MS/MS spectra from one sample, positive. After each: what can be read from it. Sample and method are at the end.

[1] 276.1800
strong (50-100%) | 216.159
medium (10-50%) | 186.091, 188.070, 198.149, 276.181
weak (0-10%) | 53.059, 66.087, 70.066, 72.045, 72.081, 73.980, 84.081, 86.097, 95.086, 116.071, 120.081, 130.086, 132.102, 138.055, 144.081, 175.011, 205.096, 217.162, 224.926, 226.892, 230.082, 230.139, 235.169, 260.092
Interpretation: Likely formula C13H25NO5 ([M+H]+, ion C13H26NO5+). Estimated probability 0.82. Elutes at 7.3 min.
Annotated peaks: 276.181 C13H26NO5+ (precursor); 230.139 C11H20NO4+ (loss of C2H6O); 216.159 C11H22NO3+ (loss of C2H4O2); 198.149 C11H20NO2+ (loss of C2H6O3); 86.097 C5H12N+; 70.066 C4H8N+

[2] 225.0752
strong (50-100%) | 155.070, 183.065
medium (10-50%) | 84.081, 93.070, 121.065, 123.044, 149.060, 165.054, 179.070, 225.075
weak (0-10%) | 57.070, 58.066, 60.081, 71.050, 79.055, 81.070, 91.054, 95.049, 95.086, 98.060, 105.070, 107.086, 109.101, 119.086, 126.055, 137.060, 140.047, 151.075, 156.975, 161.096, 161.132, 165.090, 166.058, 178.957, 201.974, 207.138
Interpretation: Precursor loses C2H2O to 183.065, CH2O2 to 179.070, C2H4O2 to 165.054. Fragments with one fitting formula: 155.070 C8H11O3+, 137.060 C8H9O2+, 123.044 C7H7O2+, 121.065 C8H9O+, 95.086 C7H11+, 95.049 C6H7O+, 93.070 C7H9+. No confident formula. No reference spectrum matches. Elutes at 7.3 min.

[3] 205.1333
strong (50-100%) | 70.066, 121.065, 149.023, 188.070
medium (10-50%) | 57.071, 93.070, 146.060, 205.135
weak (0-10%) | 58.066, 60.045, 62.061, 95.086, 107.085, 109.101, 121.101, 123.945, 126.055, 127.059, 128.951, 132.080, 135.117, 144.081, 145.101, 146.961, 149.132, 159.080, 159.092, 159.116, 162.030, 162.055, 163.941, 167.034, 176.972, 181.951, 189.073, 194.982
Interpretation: Best ion formula, uncertain: C12H17N2O+. Estimated probability 0.66. Elutes at 7.3 min.
Annotated peaks: 205.135 C12H17N2O+ (precursor); 149.132 C11H17+ (loss of CN2O); 146.060 C9H8NO+ (loss of C3H9N); 144.081 C10H10N+ (loss of C2H7NO); 121.101 C9H13+ (loss of C3H4N2O); 121.065 C8H9O+ (loss of C4H8N2); 109.101 C8H13+ (loss of C4H4N2O); 95.086 C7H11+; 93.070 C7H9+; 70.066 C4H8N+; 62.061 C2H8NO+; 57.071 C4H9+

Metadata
Organism or sample type: Mus musculus
This injection: treatment: high-fat diet
Data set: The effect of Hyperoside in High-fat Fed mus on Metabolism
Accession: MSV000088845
